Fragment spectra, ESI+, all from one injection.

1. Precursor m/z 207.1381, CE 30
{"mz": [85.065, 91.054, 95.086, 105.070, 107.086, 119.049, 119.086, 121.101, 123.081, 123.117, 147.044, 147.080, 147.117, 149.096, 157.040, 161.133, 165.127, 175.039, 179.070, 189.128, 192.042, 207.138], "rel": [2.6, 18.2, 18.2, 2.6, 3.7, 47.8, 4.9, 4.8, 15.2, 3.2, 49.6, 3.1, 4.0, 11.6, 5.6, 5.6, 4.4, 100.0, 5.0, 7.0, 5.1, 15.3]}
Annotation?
Ion formula C13H19O2+; adduct and structure open. Possibly formed in the source. The spectrum may be mixed. Eluted at 0.5 min.

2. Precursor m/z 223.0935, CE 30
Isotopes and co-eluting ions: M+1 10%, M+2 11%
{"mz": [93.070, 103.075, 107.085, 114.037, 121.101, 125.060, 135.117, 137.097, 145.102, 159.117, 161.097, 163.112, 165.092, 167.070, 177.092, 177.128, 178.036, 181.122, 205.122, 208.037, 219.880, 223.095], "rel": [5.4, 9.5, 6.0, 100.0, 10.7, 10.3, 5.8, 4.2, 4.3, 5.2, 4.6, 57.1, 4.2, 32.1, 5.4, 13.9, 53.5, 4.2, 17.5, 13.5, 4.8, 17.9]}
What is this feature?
Ion formula probably C8H19N2OS2+. Eluted at 0.5 min.

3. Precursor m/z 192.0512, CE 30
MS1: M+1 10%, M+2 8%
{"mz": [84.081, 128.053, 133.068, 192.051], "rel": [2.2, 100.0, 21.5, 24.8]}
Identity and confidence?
[M+H]+ of C7H13NOS2, probably 1-isothiocyanato-5-(methylsulfinyl)pentane, C[S+]([O-])CCCCCN=C=S. Confidence 0.74. Eluted at 0.5 min.
Chance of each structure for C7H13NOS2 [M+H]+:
1-isothiocyanato-5-(methylsulfinyl)pentane, C[S+]([O-])CCCCCN=C=S: 0.74
other: 0.26

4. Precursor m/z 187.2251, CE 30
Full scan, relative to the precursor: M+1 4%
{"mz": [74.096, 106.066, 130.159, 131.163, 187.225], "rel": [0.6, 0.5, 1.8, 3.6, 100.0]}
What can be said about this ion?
Ion formula C12H28N+; adduct and structure open. The selected precursor is its M+1 isotope peak. Eluted at 0.5 min.

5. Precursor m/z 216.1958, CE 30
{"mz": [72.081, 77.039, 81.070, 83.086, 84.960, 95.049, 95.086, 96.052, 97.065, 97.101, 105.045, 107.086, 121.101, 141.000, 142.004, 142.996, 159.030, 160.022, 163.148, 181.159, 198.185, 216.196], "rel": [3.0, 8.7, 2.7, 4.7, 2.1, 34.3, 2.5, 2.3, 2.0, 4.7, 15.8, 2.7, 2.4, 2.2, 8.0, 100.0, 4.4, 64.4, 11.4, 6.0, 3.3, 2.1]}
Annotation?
Ion formula probably C12H26NO2+. Some main peaks are unassigned, so the spectrum may be mixed. The spectrum may be mixed. Eluted at 0.5 min.

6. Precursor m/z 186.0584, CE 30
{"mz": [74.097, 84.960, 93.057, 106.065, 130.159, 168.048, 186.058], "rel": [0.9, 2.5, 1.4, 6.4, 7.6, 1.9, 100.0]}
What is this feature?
Ion formula probably C8H12NO2S+. The spectrum may be mixed. Eluted at 0.5 min.

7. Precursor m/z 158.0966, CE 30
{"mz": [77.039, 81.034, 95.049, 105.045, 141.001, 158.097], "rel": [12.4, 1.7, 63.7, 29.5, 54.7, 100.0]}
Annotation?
Fragments with one fitting formula: 77.039 C6H5+. The spectrum may be mixed. Eluted at 0.5 min.

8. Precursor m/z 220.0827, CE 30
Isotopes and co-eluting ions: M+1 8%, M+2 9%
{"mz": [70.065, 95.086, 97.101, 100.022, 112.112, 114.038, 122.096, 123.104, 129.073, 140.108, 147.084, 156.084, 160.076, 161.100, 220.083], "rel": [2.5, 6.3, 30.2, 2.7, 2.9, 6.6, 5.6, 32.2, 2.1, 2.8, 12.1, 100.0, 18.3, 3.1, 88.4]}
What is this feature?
[M+H]+ of C9H17NOS2, probably 7-Methylsulfinylheptyl isothiocyanate, C[S+]([O-])CCCCCCCN=C=S. Likely class: Sulfoxides. Confidence 0.89. Eluted at 0.5 min.
Chance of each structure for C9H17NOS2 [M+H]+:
7-Methylsulfinylheptyl isothiocyanate, C[S+]([O-])CCCCCCCN=C=S: 0.89
other: 0.11

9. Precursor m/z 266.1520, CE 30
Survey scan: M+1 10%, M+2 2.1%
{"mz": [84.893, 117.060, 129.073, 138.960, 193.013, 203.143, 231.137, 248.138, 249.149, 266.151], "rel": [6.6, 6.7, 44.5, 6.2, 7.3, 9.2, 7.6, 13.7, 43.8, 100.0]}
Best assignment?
Reads as siloxane background ion. This scan alone may not settle the call. Confidence 0.93. Eluted at 0.5 min.

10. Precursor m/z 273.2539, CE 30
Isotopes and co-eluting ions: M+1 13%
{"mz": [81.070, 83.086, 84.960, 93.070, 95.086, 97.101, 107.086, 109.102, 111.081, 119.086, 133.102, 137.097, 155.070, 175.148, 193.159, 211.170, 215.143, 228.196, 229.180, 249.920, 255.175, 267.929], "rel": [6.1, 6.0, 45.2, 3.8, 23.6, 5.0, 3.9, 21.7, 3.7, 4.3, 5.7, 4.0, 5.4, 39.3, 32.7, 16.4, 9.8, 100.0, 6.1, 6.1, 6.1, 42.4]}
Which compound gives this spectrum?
Ion formula probably C15H33N2O2+. This ion alone may not settle the call. Some main peaks are unassigned, so the spectrum may be mixed. Eluted at 0.5 min.

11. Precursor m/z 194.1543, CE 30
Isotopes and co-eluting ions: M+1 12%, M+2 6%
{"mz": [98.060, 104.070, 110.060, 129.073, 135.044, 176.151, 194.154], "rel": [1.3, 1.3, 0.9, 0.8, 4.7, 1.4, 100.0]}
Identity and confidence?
Ion formula C12H20NO+; adduct and structure open. This ion alone may not settle the call. Eluted at 0.6 min.

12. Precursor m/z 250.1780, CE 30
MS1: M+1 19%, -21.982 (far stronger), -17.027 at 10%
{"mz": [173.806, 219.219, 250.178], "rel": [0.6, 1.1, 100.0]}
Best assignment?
Ion formula C13H25NNaO2+; adduct and structure open. This ion alone may not settle the call. Eluted at 0.6 min.

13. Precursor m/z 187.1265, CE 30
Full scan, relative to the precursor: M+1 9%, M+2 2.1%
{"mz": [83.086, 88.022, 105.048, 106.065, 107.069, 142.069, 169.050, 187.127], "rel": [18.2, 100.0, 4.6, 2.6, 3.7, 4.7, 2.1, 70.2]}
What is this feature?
[M+H]+ of C9H18N2S, probably 3-cyclohexyl-1,1-dimethylthiourea, CN(C)C(=S)NC1CCCCC1. Confidence 0.75. Eluted at 0.6 min.
Chance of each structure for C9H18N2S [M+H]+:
3-cyclohexyl-1,1-dimethylthiourea, CN(C)C(=S)NC1CCCCC1: 0.75
other: 0.25

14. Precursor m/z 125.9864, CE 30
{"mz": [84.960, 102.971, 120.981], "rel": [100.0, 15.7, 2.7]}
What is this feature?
Reads as calcium adduct ion (CaC3H4NO2+). Confidence 0.65. Eluted at 0.6 min.

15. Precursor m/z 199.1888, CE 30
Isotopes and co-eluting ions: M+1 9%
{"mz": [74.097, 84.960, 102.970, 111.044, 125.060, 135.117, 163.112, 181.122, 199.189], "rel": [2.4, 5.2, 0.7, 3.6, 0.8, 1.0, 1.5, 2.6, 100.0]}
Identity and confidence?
Ion formula probably C12H24NO+. The selected precursor is its M+1 isotope peak. Eluted at 0.6 min.

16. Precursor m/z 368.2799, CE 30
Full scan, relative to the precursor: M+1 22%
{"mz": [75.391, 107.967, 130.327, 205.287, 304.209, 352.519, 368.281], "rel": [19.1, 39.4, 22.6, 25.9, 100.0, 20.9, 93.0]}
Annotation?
Ion formula probably C21H38NO4+. This scan alone may not settle the call. Some main peaks are unassigned, so the spectrum may be mixed. Eluted at 0.7 min.

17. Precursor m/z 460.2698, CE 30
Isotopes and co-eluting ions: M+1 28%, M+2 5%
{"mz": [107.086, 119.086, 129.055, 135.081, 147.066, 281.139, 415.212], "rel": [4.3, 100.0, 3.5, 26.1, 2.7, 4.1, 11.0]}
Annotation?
Ion formula probably C26H38NO6+. This scan alone may not settle the call. Confidence 0.80. Eluted at 0.7 min.

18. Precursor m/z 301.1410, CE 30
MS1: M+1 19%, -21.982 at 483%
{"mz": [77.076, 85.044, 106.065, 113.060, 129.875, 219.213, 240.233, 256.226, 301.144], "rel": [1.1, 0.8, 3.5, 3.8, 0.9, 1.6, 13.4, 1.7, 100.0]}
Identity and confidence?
Fragments with one fitting formula: 113.060 C6H9O2+, 106.065 C7H8N+. Eluted at 0.7 min.

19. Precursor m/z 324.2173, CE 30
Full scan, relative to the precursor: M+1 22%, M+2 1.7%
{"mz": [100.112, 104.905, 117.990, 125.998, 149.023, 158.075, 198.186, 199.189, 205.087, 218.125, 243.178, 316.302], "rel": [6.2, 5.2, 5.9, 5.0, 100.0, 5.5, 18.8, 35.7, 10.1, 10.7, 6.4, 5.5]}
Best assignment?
Tentatively 2-O-(3-methylbutyl) 1-O-pentyl benzene-1,2-dicarboxylate, CCCCCOC(=O)c1ccccc1C(=O)OCCC(C)C or a related isomer (C18H26O4, [M+NH4]+). Likely class: Benzene and substituted derivatives. Confidence 0.51. Eluted at 0.7 min.

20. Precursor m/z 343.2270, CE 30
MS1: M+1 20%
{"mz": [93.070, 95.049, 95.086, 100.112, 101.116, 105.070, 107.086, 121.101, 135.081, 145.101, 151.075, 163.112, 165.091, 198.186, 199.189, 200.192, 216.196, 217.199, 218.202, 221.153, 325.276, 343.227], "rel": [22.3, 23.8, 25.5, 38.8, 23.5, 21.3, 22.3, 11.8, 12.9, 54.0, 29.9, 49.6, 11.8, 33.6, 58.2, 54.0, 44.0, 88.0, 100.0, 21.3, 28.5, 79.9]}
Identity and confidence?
Ion formula probably C22H31O3+. Eluted at 0.7 min.

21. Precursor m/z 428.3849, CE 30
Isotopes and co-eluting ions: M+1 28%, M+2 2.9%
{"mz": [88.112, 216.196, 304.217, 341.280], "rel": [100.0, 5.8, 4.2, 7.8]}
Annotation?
Ranked ion formulas (unconfirmed): C24H50N3O3+ 0.79. If right, neutral C24H49N3O3, [M+H]+. Fragments with one fitting formula: 88.112 C5H14N+. Eluted at 0.7 min.

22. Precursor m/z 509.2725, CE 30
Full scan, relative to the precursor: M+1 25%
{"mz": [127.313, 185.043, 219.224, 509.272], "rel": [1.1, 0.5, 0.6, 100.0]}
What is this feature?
Ion formula probably C25H42NaO9+. This scan alone may not settle the call. Eluted at 0.7 min.

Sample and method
Species: Arabidopsis thaliana
Acquired on: Thermo Q Exactive HF hybrid Orbitrap
Run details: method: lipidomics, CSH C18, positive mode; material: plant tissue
Title: Arabidopsis Nit1 knockout metabolomics
